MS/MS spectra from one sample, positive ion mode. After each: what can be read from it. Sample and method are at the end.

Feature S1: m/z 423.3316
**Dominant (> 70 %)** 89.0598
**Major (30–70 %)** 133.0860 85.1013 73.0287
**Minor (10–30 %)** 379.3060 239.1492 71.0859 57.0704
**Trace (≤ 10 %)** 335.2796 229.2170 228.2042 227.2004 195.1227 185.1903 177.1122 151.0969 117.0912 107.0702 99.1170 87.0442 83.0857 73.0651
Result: [M+H]+ of C22H46O7; a weak lead is CCCCCCCCCCOCCOCCOCCOCCOCCOCCO or something close to it. Estimated probability 0.57. RT = 419 s.
Possible structures for C22H46O7 [M+H]+ (probability): CCCCCCCCCCOCCOCCOCCOCCOCCOCCO 57% | none of these 43%
Assigned peaks: m/z 57.0704 C4H9+ | m/z 71.0859 C5H11+ | m/z 73.0287 C3H5O2+ | m/z 73.0651 C4H9O+ | m/z 83.0857 C6H11+ | m/z 85.1013 C6H13+ | m/z 89.0598 C4H9O2+ | m/z 229.2170 C14H29O2+ | m/z 239.1492 C10H23O6+ | m/z 379.3060 C20H43O6+

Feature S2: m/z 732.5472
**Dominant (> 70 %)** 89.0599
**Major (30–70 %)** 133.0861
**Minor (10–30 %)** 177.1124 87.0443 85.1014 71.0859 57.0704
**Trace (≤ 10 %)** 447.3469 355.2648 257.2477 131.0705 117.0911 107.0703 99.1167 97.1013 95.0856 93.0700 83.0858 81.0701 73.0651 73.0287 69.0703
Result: Likely formula C36H74O13 ([M+NH4]+, ion C36H78NO13+). Estimated probability 0.90. RT = 418 s.
Possible structures for C36H74O13 [M+NH4]+ (probability): CCCCCCCCCCCCOCCOCCOCCOCCOCCOCCOCCOCCOCCOCCOCCOCCO 46% | none of these 54%
Assigned peaks: m/z 57.0704 C4H9+ | m/z 71.0859 C5H11+ | m/z 73.0651 C4H9O+ | m/z 85.1014 C6H13+ | m/z 87.0443 C4H7O2+ | m/z 89.0599 C4H9O2+ | m/z 117.0911 C6H13O2+

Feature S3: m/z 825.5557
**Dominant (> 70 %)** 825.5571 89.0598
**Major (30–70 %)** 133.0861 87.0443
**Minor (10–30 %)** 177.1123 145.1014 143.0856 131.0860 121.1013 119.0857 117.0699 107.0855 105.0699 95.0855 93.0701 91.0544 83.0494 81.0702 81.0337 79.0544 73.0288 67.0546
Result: Likely formula C40H82O15 ([M+Na]+, ion C40H82NaO15+). This ion alone may not settle the call. Estimated probability 0.82. RT = 417 s.
Assigned peaks: m/z 67.0546 C5H7+ | m/z 73.0288 C3H5O2+ | m/z 79.0544 C6H7+ | m/z 81.0337 C5H5O+ | m/z 81.0702 C6H9+ | m/z 83.0494 C5H7O+ | m/z 87.0443 C4H7O2+ | m/z 89.0598 C4H9O2+ | m/z 91.0544 C7H7+ | m/z 93.0701 C7H9+ | m/z 95.0855 C7H11+ | m/z 105.0699 C8H9+ | m/z 107.0855 C8H11+ | m/z 117.0699 C9H9+ | m/z 119.0857 C9H11+ | m/z 121.1013 C9H13+ | m/z 143.0856 C11H11+ | m/z 145.1014 C11H13+ | m/z 825.5571 C40H82NaO15+ (precursor)

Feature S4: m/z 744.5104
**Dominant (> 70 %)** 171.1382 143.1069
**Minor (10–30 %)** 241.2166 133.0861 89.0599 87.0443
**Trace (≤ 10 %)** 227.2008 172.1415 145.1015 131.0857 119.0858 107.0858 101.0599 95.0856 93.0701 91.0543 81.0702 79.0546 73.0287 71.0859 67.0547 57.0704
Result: [M+NH4]+ of C36H70O14; a weak lead is CCCCCCCC(=O)OCCOCCOCCOCCOCCOCCOCCOCCOCCOCCOCCOC(=O)CCCCC or something close to it. Estimated probability 0.51. RT = 422 s.
Possible structures for C36H70O14 [M+NH4]+ (probability): CCCCCCCC(=O)OCCOCCOCCOCCOCCOCCOCCOCCOCCOCCOCCOC(=O)CCCCC 20% | CCCCCC(=O)OCCOCCOCCOCCOCCOCCOCCOCCOCCOCCOCCOC(=O)C(CC)CCCC 15% | none of these 65%
Assigned peaks: m/z 57.0704 C4H9+ | m/z 67.0547 C5H7+ | m/z 71.0859 C5H11+ | m/z 73.0287 C3H5O2+ | m/z 81.0702 C6H9+ | m/z 87.0443 C4H7O2+ | m/z 89.0599 C4H9O2+ | m/z 91.0543 C7H7+ | m/z 93.0701 C7H9+ | m/z 95.0856 C7H11+ | m/z 101.0599 C5H9O2+ | m/z 119.0858 C9H11+ | m/z 143.1069 C8H15O2+ | m/z 171.1382 C10H19O2+ | m/z 227.2008 C14H27O2+ | m/z 241.2166 C15H29O2+

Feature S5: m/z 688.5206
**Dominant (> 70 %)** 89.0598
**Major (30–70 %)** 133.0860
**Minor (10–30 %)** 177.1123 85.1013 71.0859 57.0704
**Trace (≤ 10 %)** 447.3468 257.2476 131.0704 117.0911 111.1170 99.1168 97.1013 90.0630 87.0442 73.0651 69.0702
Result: [M+NH4]+ of C34H70O12; a weak lead is CCCCCCCCCCCCOCCOCCOCCOCCOCCOCCOCCOCCOCCOCCOCCO or something close to it. Class: Organooxygen compounds. Estimated probability 0.57. RT = 420 s.
Possible structures for C34H70O12 [M+NH4]+ (probability): CCCCCCCCCCCCOCCOCCOCCOCCOCCOCCOCCOCCOCCOCCOCCO 57% | none of these 43%
Assigned peaks: m/z 57.0704 C4H9+ | m/z 71.0859 C5H11+ | m/z 73.0651 C4H9O+ | m/z 85.1013 C6H13+ | m/z 87.0442 C4H7O2+ | m/z 89.0598 C4H9O2+ | m/z 117.0911 C6H13O2+

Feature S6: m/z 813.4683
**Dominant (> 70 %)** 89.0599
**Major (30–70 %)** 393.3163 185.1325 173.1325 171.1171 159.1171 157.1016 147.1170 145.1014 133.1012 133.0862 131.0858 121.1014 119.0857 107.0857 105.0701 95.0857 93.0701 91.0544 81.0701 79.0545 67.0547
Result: Low-mass fragments fit 173.1325 C13H17+, 171.1171 C13H15+, 159.1171 C12H15+, 157.1016 C12H13+, 147.1170 C11H15+, 145.1014 C11H13+, 121.1014 C9H13+, 119.0857 C9H11+, 107.0857 C8H11+, 105.0701 C8H9+, 95.0857 C7H11+, 93.0701 C7H9+, 91.0544 C7H7+, 89.0599 C4H9O2+, 81.0701 C6H9+, 79.0545 C6H7+, 67.0547 C5H7+. RT = 423 s

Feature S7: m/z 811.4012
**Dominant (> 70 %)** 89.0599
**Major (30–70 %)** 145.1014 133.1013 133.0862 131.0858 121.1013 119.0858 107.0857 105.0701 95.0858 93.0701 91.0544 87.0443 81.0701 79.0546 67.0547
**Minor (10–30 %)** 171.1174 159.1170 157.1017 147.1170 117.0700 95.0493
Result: Low-mass fragments fit 171.1174 C13H15+, 159.1170 C12H15+, 157.1017 C12H13+, 147.1170 C11H15+, 145.1014 C11H13+, 121.1013 C9H13+, 119.0858 C9H11+, 117.0700 C9H9+, 107.0857 C8H11+, 105.0701 C8H9+, 95.0858 C7H11+, 95.0493 C6H7O+, 93.0701 C7H9+, 91.0544 C7H7+, 89.0599 C4H9O2+, 87.0443 C4H7O2+, 81.0701 C6H9+, 79.0546 C6H7+, 67.0547 C5H7+. RT = 422 s

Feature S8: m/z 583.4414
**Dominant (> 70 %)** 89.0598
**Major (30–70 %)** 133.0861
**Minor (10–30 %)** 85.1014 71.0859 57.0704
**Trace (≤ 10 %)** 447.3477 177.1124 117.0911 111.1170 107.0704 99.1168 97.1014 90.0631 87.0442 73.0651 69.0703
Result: Likely Polidocanol, CCCCCCCCCCCCOCCOCCOCCOCCOCCOCCOCCOCCOCCO or a close isomer (C30H62O10, [M+H]+). Estimated probability 0.87. RT = 423 s.
Possible structures for C30H62O10 [M+H]+ (probability): Polidocanol, CCCCCCCCCCCCOCCOCCOCCOCCOCCOCCOCCOCCOCCO 87% | none of these 13%
Assigned peaks: m/z 57.0704 C4H9+ | m/z 71.0859 C5H11+ | m/z 73.0651 C4H9O+ | m/z 85.1014 C6H13+ | m/z 87.0442 C4H7O2+ | m/z 89.0598 C4H9O2+ | m/z 117.0911 C6H13O2+

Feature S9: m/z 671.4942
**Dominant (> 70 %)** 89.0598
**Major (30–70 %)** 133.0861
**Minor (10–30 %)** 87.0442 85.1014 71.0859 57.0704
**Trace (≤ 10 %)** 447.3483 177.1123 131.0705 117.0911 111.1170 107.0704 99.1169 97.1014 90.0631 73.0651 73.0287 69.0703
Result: [M+H]+ of C34H70O12; a weak lead is CCCCCCCCCCCCOCCOCCOCCOCCOCCOCCOCCOCCOCCOCCOCCO or something close to it. Class: Organooxygen compounds. Estimated probability 0.52. RT = 421 s.
Possible structures for C34H70O12 [M+H]+ (probability): CCCCCCCCCCCCOCCOCCOCCOCCOCCOCCOCCOCCOCCOCCOCCO 52% | none of these 48%
Assigned peaks: m/z 57.0704 C4H9+ | m/z 71.0859 C5H11+ | m/z 73.0651 C4H9O+ | m/z 85.1014 C6H13+ | m/z 87.0442 C4H7O2+ | m/z 89.0598 C4H9O2+ | m/z 117.0911 C6H13O2+

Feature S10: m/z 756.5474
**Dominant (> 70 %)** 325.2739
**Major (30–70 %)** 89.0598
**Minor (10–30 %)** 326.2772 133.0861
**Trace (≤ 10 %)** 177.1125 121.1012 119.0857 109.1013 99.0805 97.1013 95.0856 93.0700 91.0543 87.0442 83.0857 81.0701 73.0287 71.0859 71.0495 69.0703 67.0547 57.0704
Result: Tentative composition C38H78NO13+. This ion alone may not settle the call. Estimated probability 0.54. RT = 419 s.
Assigned peaks: m/z 81.0701 C6H9+ | m/z 87.0442 C4H7O2+ | m/z 89.0598 C4H9O2+ | m/z 95.0856 C7H11+ | m/z 325.2739 C20H37O3+

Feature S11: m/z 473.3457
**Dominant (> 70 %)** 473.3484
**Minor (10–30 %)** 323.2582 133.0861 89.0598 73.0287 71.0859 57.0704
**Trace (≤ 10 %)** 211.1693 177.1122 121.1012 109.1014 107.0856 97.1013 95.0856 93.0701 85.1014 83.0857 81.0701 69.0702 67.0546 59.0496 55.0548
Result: Low-mass fragments fit 121.1012 C9H13+, 109.1014 C8H13+, 107.0856 C8H11+, 97.1013 C7H13+, 95.0856 C7H11+, 93.0701 C7H9+, 89.0598 C4H9O2+, 85.1014 C6H13+, 83.0857 C6H11+, 81.0701 C6H9+, 73.0287 C3H5O2+, 71.0859 C5H11+, 69.0702 C5H9+, 67.0546 C5H7+, 59.0496 C3H7O+, 57.0704 C4H9+. RT = 420 s

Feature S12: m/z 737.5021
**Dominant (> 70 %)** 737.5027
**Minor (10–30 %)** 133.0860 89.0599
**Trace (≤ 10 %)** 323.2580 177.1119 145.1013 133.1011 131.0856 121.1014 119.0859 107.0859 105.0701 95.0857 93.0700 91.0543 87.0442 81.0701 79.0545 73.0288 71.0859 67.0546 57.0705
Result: Likely formula C36H74O13 ([M+Na]+, ion C36H74NaO13+). This ion alone may not settle the call. Estimated probability 0.89. RT = 419 s.
Assigned peaks: m/z 57.0705 C4H9+ | m/z 67.0546 C5H7+ | m/z 71.0859 C5H11+ | m/z 73.0288 C3H5O2+ | m/z 79.0545 C6H7+ | m/z 81.0701 C6H9+ | m/z 87.0442 C4H7O2+ | m/z 89.0599 C4H9O2+ | m/z 91.0543 C7H7+ | m/z 93.0700 C7H9+ | m/z 95.0857 C7H11+ | m/z 105.0701 C8H9+ | m/z 107.0859 C8H11+ | m/z 119.0859 C9H11+ | m/z 121.1014 C9H13+ | m/z 145.1013 C11H13+ | m/z 323.2580 C20H35O3+ | m/z 737.5027 C36H74NaO13+ (precursor)

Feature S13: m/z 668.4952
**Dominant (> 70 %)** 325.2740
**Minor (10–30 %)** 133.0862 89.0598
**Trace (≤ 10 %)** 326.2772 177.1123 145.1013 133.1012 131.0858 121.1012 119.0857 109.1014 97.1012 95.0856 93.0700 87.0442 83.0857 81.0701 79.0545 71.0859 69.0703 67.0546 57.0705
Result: Likely formula C34H66O11 ([M+NH4]+, ion C34H70NO11+). Estimated probability 0.78. RT = 422 s.
Assigned peaks: m/z 67.0546 C5H7+ | m/z 69.0703 C5H9+ | m/z 71.0859 C5H11+ | m/z 81.0701 C6H9+ | m/z 87.0442 C4H7O2+ | m/z 89.0598 C4H9O2+ | m/z 93.0700 C7H9+ | m/z 95.0856 C7H11+ | m/z 119.0857 C9H11+ | m/z 325.2740 C20H37O3+

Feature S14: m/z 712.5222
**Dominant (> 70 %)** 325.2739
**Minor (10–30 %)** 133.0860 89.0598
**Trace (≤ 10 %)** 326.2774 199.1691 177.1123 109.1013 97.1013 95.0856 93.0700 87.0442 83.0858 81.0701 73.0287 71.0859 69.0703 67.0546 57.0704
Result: Likely formula C36H70O12 ([M+NH4]+, ion C36H74NO12+). Estimated probability 0.75. RT = 420 s.
Assigned peaks: m/z 81.0701 C6H9+ | m/z 87.0442 C4H7O2+ | m/z 89.0598 C4H9O2+ | m/z 95.0856 C7H11+ | m/z 325.2739 C20H37O3+

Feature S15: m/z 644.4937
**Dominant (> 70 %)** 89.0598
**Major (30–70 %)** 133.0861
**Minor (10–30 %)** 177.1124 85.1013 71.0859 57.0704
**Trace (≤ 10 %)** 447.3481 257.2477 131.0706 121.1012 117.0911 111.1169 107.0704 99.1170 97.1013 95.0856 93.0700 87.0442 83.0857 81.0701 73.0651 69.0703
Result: [M+NH4]+ of C32H66O11; a weak lead is CCCCCCCCCCCCOCCOCCOCCOCCOCCOCCOCCOCCOCCOCCO or something close to it. Estimated probability 0.53. RT = 421 s.
Possible structures for C32H66O11 [M+NH4]+ (probability): CCCCCCCCCCCCOCCOCCOCCOCCOCCOCCOCCOCCOCCOCCO 53% | none of these 47%
Assigned peaks: m/z 57.0704 C4H9+ | m/z 71.0859 C5H11+ | m/z 73.0651 C4H9O+ | m/z 85.1013 C6H13+ | m/z 87.0442 C4H7O2+ | m/z 89.0598 C4H9O2+ | m/z 117.0911 C6H13O2+

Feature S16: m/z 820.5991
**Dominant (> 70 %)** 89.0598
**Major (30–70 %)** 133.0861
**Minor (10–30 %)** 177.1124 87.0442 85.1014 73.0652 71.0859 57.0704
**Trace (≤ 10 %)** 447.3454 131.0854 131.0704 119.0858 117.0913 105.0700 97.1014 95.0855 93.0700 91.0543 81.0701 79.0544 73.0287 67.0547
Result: Likely formula C40H82O15 ([M+NH4]+, ion C40H86NO15+). Estimated probability 0.86. RT = 418 s.
Possible structures for C40H82O15 [M+NH4]+ (probability): CCCCCCCCCCCCOCCOCCOCCOCCOCCOCCOCCOCCOCCOCCOCCOCCOCCOCCO 30% | none of these 70%
Assigned peaks: m/z 57.0704 C4H9+ | m/z 71.0859 C5H11+ | m/z 73.0287 C3H5O2+ | m/z 73.0652 C4H9O+ | m/z 79.0544 C6H7+ | m/z 85.1014 C6H13+ | m/z 87.0442 C4H7O2+ | m/z 89.0598 C4H9O2+ | m/z 91.0543 C7H7+ | m/z 93.0700 C7H9+ | m/z 95.0855 C7H11+ | m/z 105.0700 C8H9+ | m/z 117.0913 C6H13O2+ | m/z 131.0704 C6H11O3+

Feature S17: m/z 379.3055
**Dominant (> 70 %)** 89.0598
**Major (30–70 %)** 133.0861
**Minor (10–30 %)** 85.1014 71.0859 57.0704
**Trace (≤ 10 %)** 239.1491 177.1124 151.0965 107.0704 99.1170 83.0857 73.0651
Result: [M+H]+ of C20H42O6; a weak lead is 2-[2-[2-[2-(2-decoxyethoxy)ethoxy]ethoxy]ethoxy]ethanol, CCCCCCCCCCOCCOCCOCCOCCOCCO or something close to it. Class: Organooxygen compounds. Estimated probability 0.53. RT = 420 s.
Possible structures for C20H42O6 [M+H]+ (probability): 2-[2-[2-[2-(2-decoxyethoxy)ethoxy]ethoxy]ethoxy]ethanol, CCCCCCCCCCOCCOCCOCCOCCOCCO 37% | CCCCCCC(C)CCOCCOCCOCCOCCOCCO 3% | none of these 60%
Assigned peaks: m/z 57.0704 C4H9+ | m/z 71.0859 C5H11+ | m/z 73.0651 C4H9O+ | m/z 85.1014 C6H13+ | m/z 89.0598 C4H9O2+ | m/z 239.1491 C10H23O6+

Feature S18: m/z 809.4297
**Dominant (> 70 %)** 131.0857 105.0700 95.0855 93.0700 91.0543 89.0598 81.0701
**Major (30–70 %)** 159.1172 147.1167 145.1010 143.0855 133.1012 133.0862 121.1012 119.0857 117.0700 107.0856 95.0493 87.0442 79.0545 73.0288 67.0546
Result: Low-mass fragments fit 159.1172 C12H15+, 147.1167 C11H15+, 145.1010 C11H13+, 143.0855 C11H11+, 121.1012 C9H13+, 119.0857 C9H11+, 117.0700 C9H9+, 107.0856 C8H11+, 105.0700 C8H9+, 95.0855 C7H11+, 95.0493 C6H7O+, 93.0700 C7H9+, 91.0543 C7H7+, 89.0598 C4H9O2+, 87.0442 C4H7O2+, 81.0701 C6H9+, 79.0545 C6H7+, 73.0288 C3H5O2+, 67.0546 C5H7+. RT = 417 s

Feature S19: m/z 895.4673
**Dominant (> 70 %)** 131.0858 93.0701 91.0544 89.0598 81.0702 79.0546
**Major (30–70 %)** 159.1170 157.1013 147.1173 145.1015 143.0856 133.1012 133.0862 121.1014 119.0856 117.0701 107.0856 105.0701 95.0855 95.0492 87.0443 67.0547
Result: Low-mass fragments fit 159.1170 C12H15+, 157.1013 C12H13+, 147.1173 C11H15+, 145.1015 C11H13+, 143.0856 C11H11+, 121.1014 C9H13+, 119.0856 C9H11+, 117.0701 C9H9+, 107.0856 C8H11+, 105.0701 C8H9+, 95.0855 C7H11+, 95.0492 C6H7O+, 93.0701 C7H9+, 91.0544 C7H7+, 89.0598 C4H9O2+, 87.0443 C4H7O2+, 81.0702 C6H9+, 79.0546 C6H7+, 67.0547 C5H7+. RT = 420 s

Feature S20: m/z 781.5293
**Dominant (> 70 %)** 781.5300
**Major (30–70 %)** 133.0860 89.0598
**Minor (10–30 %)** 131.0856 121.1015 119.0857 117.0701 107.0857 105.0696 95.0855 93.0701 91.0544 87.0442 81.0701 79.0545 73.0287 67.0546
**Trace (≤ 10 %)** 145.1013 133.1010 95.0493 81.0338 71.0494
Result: Likely formula C38H78O14 ([M+Na]+, ion C38H78NaO14+). This ion alone may not settle the call. Estimated probability 0.85. RT = 418 s.
Assigned peaks: m/z 67.0546 C5H7+ | m/z 71.0494 C4H7O+ | m/z 73.0287 C3H5O2+ | m/z 79.0545 C6H7+ | m/z 81.0338 C5H5O+ | m/z 81.0701 C6H9+ | m/z 87.0442 C4H7O2+ | m/z 89.0598 C4H9O2+ | m/z 91.0544 C7H7+ | m/z 93.0701 C7H9+ | m/z 95.0493 C6H7O+ | m/z 95.0855 C7H11+ | m/z 105.0696 C8H9+ | m/z 107.0857 C8H11+ | m/z 117.0701 C9H9+ | m/z 119.0857 C9H11+ | m/z 121.1015 C9H13+ | m/z 145.1013 C11H13+ | m/z 781.5300 C38H78NaO14+ (precursor)

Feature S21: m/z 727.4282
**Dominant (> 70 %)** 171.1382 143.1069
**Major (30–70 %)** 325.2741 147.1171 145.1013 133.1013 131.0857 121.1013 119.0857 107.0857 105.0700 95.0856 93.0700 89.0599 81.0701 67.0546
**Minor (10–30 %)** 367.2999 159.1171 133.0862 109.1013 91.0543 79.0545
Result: Formula candidates: C38H63O13+ (100% of fragment height). Low-mass fragments fit 171.1382 C10H19O2+, 159.1171 C12H15+, 147.1171 C11H15+, 145.1013 C11H13+, 143.1069 C8H15O2+, 121.1013 C9H13+, 119.0857 C9H11+, 109.1013 C8H13+, 107.0857 C8H11+, 105.0700 C8H9+, 95.0856 C7H11+, 93.0700 C7H9+, 91.0543 C7H7+, 89.0599 C4H9O2+, 81.0701 C6H9+, 79.0545 C6H7+, 67.0546 C5H7+. RT = 420 s

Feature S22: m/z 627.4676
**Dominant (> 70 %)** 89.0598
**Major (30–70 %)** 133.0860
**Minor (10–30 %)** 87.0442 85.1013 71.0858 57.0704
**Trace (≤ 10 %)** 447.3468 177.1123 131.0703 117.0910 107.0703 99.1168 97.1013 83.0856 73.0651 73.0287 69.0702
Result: [M+H]+ of C32H66O11; a weak lead is CCCCCCCCCCCCOCCOCCOCCOCCOCCOCCOCCOCCOCCOCCO or something close to it. Estimated probability 0.54. RT = 422 s.
Possible structures for C32H66O11 [M+H]+ (probability): CCCCCCCCCCCCOCCOCCOCCOCCOCCOCCOCCOCCOCCOCCO 54% | none of these 46%
Assigned peaks: m/z 57.0704 C4H9+ | m/z 71.0858 C5H11+ | m/z 73.0651 C4H9O+ | m/z 85.1013 C6H13+ | m/z 87.0442 C4H7O2+ | m/z 89.0598 C4H9O2+ | m/z 117.0910 C6H13O2+

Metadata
Mass spectrometer: Q Exactive
This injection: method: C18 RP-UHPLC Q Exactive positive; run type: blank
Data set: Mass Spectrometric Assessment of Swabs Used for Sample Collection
